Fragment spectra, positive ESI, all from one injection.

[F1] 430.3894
57.0707, 7 <C4H9+>; 89.0604, 6; 98.9848, 19; 151.0970, 4; 174.0917, 9;
311.2948, 100 <C20H39O2+ loss of C5H13NO2>; 312.2985, 17; 332.1536, 4; 413.0774, 11; 430.3899, 4 <C25H52NO4+ (precursor)>
Result: Best ion formula, uncertain: C25H52NO4+. tR 33.3 min.

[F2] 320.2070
84.0815, 66; 157.0888, 53 <C11H11N+•>; 158.0923, 12; 171.0143, 27; 171.1045, 29;
172.0759, 100 <C11H10NO+ loss of C4H20O5>; 173.0794, 30; 207.0868, 16 <C8H15O6+ loss of C7H15N>; 225.0976, 41; 279.1814, 23 <C13H27O6+ loss of C2H3N>
Result: Best ion formula, uncertain: C15H30NO6+. This spectrum alone may not be enough to confirm it. tR 33.3 min.

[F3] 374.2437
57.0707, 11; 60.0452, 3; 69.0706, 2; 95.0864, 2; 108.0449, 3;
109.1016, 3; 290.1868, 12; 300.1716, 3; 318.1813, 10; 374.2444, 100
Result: Mass differences fit C4H8 to 318.1813. Low-mass fragments fit 109.1016 C8H13+, 108.0449 C6H6NO+, 95.0864 C7H11+, 69.0706 C5H9+, 60.0452 C2H6NO+, 57.0707 C4H9+. Formula candidates: C17H38NNaO4P+, score 0.09. tR 33.2 min.

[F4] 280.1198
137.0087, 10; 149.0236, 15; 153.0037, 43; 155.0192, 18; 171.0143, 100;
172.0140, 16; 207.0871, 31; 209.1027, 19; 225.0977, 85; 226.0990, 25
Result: Best ion formula, uncertain: C14H19N2O2S+. What was isolated is the M+1 isotope of that ion. tR 33.2 min.

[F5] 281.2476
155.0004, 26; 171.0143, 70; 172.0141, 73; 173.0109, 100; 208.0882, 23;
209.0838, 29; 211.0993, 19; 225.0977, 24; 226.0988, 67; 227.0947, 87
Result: Ion formula C18H33O2+; adduct and structure open. This scan alone may not settle the call. Much of the strong signal is not assigned to this ion. tR 33.2 min.

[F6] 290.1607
57.0707, 30 <C4H9+>; 59.9911, 13 <CH2NS+>; 85.0655, 12 <C5H9O+>; 116.0534, 74 <C5H10NS+ loss of C9H18OS>; 172.1157, 100 <C9H18NS+ loss of C5H10OS>;
173.1192, 7; 204.0882, 6 <C9H18NS2+ loss of C5H10O>; 206.1037, 10 <C9H20NS2+ loss of C5H8O>; 219.2102, 2; 290.1600, 29 <C14H28NOS2+ (precursor)>
Result: Ion C14H28NOS2+, likely [M+H]+ of C14H27NOS2; structure open. tR 33.2 min.

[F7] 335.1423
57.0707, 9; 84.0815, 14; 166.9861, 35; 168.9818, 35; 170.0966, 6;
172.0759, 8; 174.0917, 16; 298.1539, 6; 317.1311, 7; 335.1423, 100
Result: Probably not a sample metabolite as such: calcium adduct ion, CaC11H27N4O3S+. tR 33.3 min.

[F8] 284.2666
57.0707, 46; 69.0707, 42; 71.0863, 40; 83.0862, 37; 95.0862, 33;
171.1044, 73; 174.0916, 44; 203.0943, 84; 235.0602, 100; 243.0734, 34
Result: Low-mass fragments fit 83.0862 C6H11+, 71.0863 C5H11+, 69.0707 C5H9+, 57.0707 C4H9+. tR 33.2 min.

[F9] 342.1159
57.0707, 23 <C4H9+>; 151.9660, 14; 160.0760, 25 <C10H10NO+ loss of C9H10O2S>; 171.1044, 48; 174.0916, 60;
203.0944, 100 <C12H13NO2+•>; 263.1308, 17 <C18H17NO+•>; 326.1777, 22; 327.0930, 28 <C18H17NO3S+•>; 342.1170, 65 <C19H20NO3S+ (precursor)>
Result: Best ion formula, uncertain: C19H20NO3S+. tR 33.2 min.

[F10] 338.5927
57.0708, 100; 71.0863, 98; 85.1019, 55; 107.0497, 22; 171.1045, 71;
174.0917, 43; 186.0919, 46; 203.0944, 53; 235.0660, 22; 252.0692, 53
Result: Low-mass fragments fit 107.0497 C7H7O+, 85.1019 C6H13+, 71.0863 C5H11+, 57.0708 C4H9+. tR 33.2 min.

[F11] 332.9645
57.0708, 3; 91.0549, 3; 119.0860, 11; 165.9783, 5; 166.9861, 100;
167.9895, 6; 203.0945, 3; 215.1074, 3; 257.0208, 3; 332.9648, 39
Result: The ion at 166.9861 would be the monomer if this is a proton-bound dimer. Formula candidates: C10H6FN2O6S2+, score 0.56. If right, neutral C10H5FN2O6S2, [M+H]+. tR 33.2 min.

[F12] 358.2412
57.0708, 56 <C4H9+>; 60.0452, 26; 71.0863, 27 <C5H11+>; 91.0544, 17 <C7H7+>; 119.0860, 44 <C9H11+>;
200.0537, 17; 303.1496, 100; 326.1627, 27; 340.3578, 20; 343.1027, 32
Result: Ion formula C19H36NO3S+; adduct and structure open. tR 33.2 min.

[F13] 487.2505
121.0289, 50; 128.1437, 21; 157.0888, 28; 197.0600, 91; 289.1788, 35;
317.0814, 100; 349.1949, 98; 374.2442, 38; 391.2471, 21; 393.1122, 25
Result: Low-mass fragments fit 128.1437 C8H18N+. tR 33.2 min.

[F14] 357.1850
57.0707, 100 <C4H9+>; 71.0863, 53 <C5H11+>; 85.1019, 33 <C6H13+>; 119.0860, 40 <C9H11+>; 156.1387, 33 <C9H18NO+>;
174.0917, 19; 310.1365, 18 <C15H22N2O3S+•>; 325.1591, 80 <C16H25N2O3S+ loss of CH4O>; 326.1629, 13; 357.1866, 17 <C17H29N2O4S+ (precursor)>
Result: Ion C17H29N2O4S+, likely [M+H]+ of C17H28N2O4S; structure open. tR 33.2 min.

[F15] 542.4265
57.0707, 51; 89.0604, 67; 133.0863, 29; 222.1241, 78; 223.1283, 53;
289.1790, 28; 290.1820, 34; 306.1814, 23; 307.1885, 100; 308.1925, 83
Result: Best ion formula, uncertain: C27H60NO9+. tR 33.2 min.

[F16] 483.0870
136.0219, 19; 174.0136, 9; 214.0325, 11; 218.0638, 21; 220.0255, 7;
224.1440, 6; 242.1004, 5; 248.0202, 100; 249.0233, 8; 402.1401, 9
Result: Formula candidates: C18H24N2NaO8S2+, score 0.22. tR 33.2 min.

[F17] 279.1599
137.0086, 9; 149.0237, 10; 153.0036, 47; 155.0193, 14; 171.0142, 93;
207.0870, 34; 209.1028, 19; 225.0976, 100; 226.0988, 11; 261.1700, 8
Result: Ion formula C16H23O4+; adduct and structure open. Much of the strong signal is not assigned to this ion. tR 33.2 min.

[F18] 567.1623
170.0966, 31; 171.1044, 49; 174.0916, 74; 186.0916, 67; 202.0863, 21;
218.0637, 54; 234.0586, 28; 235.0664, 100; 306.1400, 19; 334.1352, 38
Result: Formula candidates: C29H31N2O6S2+, score 0.15. tR 33.3 min.

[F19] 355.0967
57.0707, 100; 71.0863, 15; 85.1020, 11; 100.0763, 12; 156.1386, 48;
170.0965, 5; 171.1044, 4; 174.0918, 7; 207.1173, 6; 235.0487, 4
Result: Formula candidates: C15H19N2O6S+, score 0.53. If right, neutral C15H18N2O6S, [M+H]+. Under C15H19N2O6S+: assigned ions: 100.0763 C5H10NO+, 85.1020 C6H13+, 71.0863 C5H11+, 57.0707 C4H9+. tR 33.2 min.

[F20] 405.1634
171.1046, 40; 267.1046, 22 <C20H13N+•>; 281.1201, 12; 282.1281, 60 <C21H16N+ loss of C3H9NO2S>; 296.1442, 28 <C22H18N+ loss of C2H7NO2S>;
311.1546, 11 <C22H19N2+ loss of C2H6O2S>; 324.1629, 11 <C23H20N2+•>; 325.1701, 14; 326.1779, 20; 405.1638, 100 <C24H25N2O2S+ (precursor)>
Result: Best ion formula, uncertain: C24H25N2O2S+. tR 33.2 min.
Candidates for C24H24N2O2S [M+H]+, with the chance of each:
  0.31 CN(C)c1cccc2c(S(=O)(=O)c3cccc4c(N(C)C)cccc34)cccc12
  0.69 other

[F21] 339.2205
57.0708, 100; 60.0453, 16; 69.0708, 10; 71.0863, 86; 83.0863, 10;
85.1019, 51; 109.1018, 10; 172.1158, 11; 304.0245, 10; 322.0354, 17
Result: Low-mass fragments fit 109.1018 C8H13+, 85.1019 C6H13+, 83.0863 C6H11+, 71.0863 C5H11+, 69.0708 C5H9+, 60.0453 C2H6NO+, 57.0708 C4H9+. Formula candidates: C17H31N4OS+, score 0.36. tR 33.2 min.

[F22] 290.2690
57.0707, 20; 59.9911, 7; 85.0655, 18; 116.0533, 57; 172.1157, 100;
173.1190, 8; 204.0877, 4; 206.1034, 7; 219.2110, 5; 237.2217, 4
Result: Best ion formula, uncertain: C16H36NO3+. This spectrum alone may not be enough to confirm it. Much of the strong signal is not assigned to this ion. tR 33.3 min.

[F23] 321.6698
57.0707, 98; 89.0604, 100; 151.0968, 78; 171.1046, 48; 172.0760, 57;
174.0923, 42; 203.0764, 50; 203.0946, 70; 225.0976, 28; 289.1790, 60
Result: Low-mass fragments fit 89.0604 C4H9O2+, 57.0707 C4H9+. Commonly read as 89.0604 (polyethylene glycol unit), though other structures fit. tR 33.2 min.

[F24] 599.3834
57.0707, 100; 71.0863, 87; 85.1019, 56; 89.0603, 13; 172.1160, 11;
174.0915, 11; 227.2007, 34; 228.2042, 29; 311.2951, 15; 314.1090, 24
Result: Low-mass fragments fit 89.0603 C4H9O2+, 85.1019 C6H13+, 71.0863 C5H11+, 57.0707 C4H9+. tR 33.3 min.

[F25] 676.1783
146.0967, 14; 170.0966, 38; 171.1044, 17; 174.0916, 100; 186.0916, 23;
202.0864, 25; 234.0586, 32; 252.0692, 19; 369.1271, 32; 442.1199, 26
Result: Low-mass fragments fit 146.0967 C10H12N+. tR 33.3 min.

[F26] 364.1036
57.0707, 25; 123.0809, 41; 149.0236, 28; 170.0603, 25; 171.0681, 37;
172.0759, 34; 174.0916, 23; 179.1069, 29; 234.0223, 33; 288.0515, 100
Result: Formula candidates: C17H18NO8+, score 0.84; C12H23NNaO8S+, score 0.12. If right, neutral C17H17NO8, [M+H]+. Under C17H18NO8+: main product ions: 288.0515 C14H10NO6+, 179.1069 C11H15O2+, 172.0759 C11H10NO+, 170.0603 C11H8NO+, 149.0236 C8H5O3+, 123.0809 C8H11O+, 57.0707 C4H9+. tR 33.3 min.

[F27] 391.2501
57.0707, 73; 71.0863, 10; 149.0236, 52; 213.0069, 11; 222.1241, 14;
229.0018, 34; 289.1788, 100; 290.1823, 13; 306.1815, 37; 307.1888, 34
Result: Low-mass fragments fit 71.0863 C5H11+, 57.0707 C4H9+. tR 33.3 min.

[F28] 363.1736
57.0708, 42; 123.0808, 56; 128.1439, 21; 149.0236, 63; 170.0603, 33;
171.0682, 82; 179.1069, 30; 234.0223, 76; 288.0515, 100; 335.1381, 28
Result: Low-mass fragments fit 128.1439 C8H18N+, 123.0808 C8H11O+, 57.0708 C4H9+. tR 33.3 min.

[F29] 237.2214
69.0707, 58 <C5H9+ loss of C11H20O>; 83.0862, 41 <C6H11+ loss of C10H18O>; 95.0861, 33 <C7H11+ loss of C9H18O>; 121.1016, 34 <C9H13+ loss of C7H16O>; 167.9939, 67;
168.9972, 100; 169.9895, 87; 219.2111, 49 <C16H27+ loss of H2O>; 222.0459, 35; 237.2215, 58 <C16H29O+ (precursor)>
Result: Ion formula C16H29O+; adduct and structure open. tR 33.3 min.
Candidates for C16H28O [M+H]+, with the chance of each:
  0.29 Ambroxide, CC1(C)CCCC2(C)C1CCC1(C)OCCC12
  0.71 other

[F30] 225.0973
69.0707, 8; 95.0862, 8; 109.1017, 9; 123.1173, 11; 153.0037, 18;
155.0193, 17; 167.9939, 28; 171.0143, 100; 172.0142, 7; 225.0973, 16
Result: No confident match or formula. tR 33.2 min.

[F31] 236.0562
57.0707, 4; 69.0707, 19 <C5H9+ loss of C7H5NS2>; 95.0862, 3; 109.1017, 3; 157.0766, 8;
167.9939, 100 <C7H6NS2+ loss of C5H8>; 168.9971, 5; 171.0912, 3; 222.0459, 3; 236.0587, 12 <C12H14NS2+ (precursor)>
Result: Ion C12H14NS2+, likely [M+H]+ of C12H13NS2; structure open. Likely class: Benzothiazoles. tR 33.3 min.
Candidates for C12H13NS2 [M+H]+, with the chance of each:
  0.50 2-(3-methylbut-2-enylsulfanyl)-1,3-benzothiazole, CC(C)=CCSc1nc2ccccc2s1
  0.50 other

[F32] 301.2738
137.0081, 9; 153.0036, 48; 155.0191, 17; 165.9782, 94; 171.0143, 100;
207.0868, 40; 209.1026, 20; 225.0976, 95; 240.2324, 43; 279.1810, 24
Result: Best ion formula, uncertain: C18H37O3+. Another ion of the same compound would help confirm this. tR 33.3 min.

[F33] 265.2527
69.0707, 41 <C5H9+ loss of C13H24O>; 81.0706, 41 <C6H9+ loss of C12H24O>; 83.0862, 37 <C6H11+ loss of C12H22O>; 95.0862, 46 <C7H11+ loss of C11H22O>; 109.1017, 33 <C8H13+ loss of C10H20O>;
121.1016, 36 <C9H13+ loss of C9H20O>; 157.0889, 32; 224.0204, 57; 250.0776, 49; 251.0611, 100
Result: Ion formula C18H33O+; adduct and structure open. tR 33.2 min.

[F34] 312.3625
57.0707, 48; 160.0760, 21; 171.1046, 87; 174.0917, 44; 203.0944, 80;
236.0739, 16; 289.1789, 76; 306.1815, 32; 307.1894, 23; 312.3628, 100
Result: Low-mass fragments fit 57.0707 C4H9+. tR 33.2 min.

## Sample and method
Source given for the study: environmental samples
Method: amino acid targeted analysis
Material: fracking fluid
Dataset: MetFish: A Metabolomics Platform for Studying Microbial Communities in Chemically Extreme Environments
